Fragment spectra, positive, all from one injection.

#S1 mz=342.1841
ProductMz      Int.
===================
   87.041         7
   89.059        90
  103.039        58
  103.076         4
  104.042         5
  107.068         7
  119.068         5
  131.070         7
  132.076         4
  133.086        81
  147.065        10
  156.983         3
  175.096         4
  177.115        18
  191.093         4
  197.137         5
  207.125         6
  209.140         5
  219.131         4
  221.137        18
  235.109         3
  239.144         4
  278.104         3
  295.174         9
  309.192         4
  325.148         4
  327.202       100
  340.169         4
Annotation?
Likely magnesium adduct ion: MgC18H28N3S+. (p = 0.64). RT = 154 s

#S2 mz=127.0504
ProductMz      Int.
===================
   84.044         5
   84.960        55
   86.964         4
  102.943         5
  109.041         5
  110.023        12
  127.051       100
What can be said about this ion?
Ion formula C5H7N2O2+; adduct and structure open. A better scan would help confirm this. RT = 40 s

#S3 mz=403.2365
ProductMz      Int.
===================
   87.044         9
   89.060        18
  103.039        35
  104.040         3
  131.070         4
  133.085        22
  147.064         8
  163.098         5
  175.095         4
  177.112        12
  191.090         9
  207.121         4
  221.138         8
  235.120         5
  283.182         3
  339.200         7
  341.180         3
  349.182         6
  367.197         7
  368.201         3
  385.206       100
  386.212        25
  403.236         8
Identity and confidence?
Likely magnesium adduct ion: MgC14H36N4O6Na+. (p = 0.73). RT = 160 s

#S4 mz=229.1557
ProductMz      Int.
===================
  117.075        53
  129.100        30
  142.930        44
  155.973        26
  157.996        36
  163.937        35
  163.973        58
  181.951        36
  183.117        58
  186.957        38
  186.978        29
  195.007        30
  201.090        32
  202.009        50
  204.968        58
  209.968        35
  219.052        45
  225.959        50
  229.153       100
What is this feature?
Tentative composition C11H21N2O3+. A better scan would help confirm this. Some main peaks are unassigned, so the spectrum may be mixed. RT = 93 s

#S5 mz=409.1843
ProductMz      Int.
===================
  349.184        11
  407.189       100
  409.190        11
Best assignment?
Tentative composition C16H34KO9+. This ion alone may not settle the call. Some main peaks are unassigned, so the spectrum may be mixed. RT = 160 s

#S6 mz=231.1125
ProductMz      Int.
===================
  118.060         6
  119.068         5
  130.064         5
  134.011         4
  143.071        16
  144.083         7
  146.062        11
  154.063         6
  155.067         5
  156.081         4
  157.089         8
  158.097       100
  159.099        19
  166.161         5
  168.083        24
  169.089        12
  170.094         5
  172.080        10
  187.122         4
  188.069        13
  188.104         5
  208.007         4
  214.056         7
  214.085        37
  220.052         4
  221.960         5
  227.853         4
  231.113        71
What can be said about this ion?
Ion formula C13H15N2O2+; adduct and structure open. A better scan would help confirm this. RT = 149 s

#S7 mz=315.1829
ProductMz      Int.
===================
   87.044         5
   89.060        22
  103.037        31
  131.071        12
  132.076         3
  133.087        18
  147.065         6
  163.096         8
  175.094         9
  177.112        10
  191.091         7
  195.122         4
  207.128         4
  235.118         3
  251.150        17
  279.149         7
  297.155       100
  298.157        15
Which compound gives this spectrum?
Likely magnesium adduct ion: MgC15H31O3S+. (p = 0.50). RT = 144 s

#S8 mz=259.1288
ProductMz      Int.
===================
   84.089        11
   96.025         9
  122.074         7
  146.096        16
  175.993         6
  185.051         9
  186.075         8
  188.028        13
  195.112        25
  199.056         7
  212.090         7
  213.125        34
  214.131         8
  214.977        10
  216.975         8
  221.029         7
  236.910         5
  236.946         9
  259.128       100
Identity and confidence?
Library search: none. Formula: undetermined. Precursor loses CH2O2 + H2O to 195.112. RT = 31 s

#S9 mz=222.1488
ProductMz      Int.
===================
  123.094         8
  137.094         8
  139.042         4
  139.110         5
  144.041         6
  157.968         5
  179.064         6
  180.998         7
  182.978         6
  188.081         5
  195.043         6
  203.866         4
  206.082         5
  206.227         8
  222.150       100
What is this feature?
Tentative composition C13H20NO2+. A better scan would help confirm this. RT = 140 s

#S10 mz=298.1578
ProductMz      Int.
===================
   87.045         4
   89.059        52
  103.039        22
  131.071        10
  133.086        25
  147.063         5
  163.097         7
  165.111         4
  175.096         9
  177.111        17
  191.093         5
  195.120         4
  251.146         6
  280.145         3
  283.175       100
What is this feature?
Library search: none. Formula: undetermined. Fragments with one fitting formula: 89.059 C4H9O2+. RT = 144 s

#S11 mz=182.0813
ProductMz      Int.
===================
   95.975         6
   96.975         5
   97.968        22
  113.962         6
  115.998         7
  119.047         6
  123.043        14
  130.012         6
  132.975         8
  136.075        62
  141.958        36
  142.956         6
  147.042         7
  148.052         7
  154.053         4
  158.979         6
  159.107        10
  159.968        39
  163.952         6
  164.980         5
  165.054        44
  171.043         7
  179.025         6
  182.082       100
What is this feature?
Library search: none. Formula: undetermined. Precursor loses NH3 to 165.054, CH2O2 to 136.075. RT = 31 s

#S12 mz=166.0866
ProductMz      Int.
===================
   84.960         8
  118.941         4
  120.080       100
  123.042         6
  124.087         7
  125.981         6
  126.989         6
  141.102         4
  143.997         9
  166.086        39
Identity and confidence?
Tentatively Phenylalanine, NC(Cc1ccccc1)C(=O)O (C9H11NO2, [M+H]+). A better scan would help confirm this. (p = 0.70). RT = 54 s.
Assigned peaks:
166.086 = C9H12NO2+ (precursor)
120.080 = C8H10N+ (CH2O2 lost)
Ranked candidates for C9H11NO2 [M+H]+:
Phenylalanine, NC(Cc1ccccc1)C(=O)O, p=0.70
other, p=0.30

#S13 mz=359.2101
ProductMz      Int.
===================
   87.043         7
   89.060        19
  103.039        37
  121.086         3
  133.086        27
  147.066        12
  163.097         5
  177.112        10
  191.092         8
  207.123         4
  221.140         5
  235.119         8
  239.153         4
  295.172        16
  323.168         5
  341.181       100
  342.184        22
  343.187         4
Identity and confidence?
Likely magnesium adduct ion: MgC17H35O4S+. (p = 0.81). RT = 153 s

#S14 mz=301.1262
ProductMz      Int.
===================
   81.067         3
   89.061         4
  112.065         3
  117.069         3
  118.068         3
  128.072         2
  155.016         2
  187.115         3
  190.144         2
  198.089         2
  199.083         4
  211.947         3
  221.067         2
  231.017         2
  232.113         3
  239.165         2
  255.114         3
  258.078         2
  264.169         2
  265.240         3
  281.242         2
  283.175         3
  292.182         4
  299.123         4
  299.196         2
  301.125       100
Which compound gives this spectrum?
Tentative composition C12H22NaO7+. This ion alone may not settle the call. RT = 156 s

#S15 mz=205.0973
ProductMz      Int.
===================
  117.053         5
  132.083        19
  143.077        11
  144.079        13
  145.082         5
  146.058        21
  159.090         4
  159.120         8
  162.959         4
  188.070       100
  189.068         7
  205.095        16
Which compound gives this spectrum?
[M+H]+ of C11H12N2O2, probably Tryptophan, NC(Cc1c[nH]c2ccccc12)C(=O)O. A better scan would help confirm this. (p = 0.72). RT = 122 s.
Assigned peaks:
205.095 = C11H13N2O2+ (precursor)
188.070 = C11H10NO2+ (NH3 lost)
159.090 = C10H11N2+ tryptophan immonium
Ranked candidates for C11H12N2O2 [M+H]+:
Tryptophan, NC(Cc1c[nH]c2ccccc12)C(=O)O, p=0.72
other, p=0.28

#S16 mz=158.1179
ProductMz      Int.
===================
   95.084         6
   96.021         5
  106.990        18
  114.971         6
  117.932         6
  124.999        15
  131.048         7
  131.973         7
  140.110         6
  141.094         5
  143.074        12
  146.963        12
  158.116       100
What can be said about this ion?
Tentative composition C8H16NO2+. RT = 149 s

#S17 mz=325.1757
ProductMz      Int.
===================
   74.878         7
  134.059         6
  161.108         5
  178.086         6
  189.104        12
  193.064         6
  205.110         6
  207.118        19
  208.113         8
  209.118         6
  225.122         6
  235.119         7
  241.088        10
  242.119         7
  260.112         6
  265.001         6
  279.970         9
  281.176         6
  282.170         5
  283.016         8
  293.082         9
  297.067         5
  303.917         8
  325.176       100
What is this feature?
Tentative composition C16H25N2O5+. A better scan would help confirm this. RT = 147 s

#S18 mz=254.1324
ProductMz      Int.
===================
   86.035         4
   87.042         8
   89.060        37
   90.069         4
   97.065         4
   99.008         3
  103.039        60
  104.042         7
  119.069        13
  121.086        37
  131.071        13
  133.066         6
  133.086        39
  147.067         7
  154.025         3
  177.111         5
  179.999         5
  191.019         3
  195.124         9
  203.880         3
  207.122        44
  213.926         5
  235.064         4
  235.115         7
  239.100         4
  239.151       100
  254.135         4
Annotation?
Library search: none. Formula: undetermined. Fragments with one fitting formula: 119.069 C5H11O3+. RT = 133 s

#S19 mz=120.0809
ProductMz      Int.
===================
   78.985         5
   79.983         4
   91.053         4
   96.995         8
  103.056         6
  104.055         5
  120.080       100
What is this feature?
Tentative composition C8H10N+. RT = 55 s

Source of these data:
Organism: Homo sapiens
MS platform: maXis impact HD
Study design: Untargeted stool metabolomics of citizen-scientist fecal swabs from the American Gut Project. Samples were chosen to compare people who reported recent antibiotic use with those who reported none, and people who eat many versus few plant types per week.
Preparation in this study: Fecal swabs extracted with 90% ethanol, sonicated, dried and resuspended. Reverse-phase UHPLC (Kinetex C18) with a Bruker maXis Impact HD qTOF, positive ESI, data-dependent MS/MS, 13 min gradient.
Material: stool (fecal swab)
Method: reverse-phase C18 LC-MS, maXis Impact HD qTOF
Extract: 90% ethanol-water
Data set: American Gut Phase 1 - Metabolomics
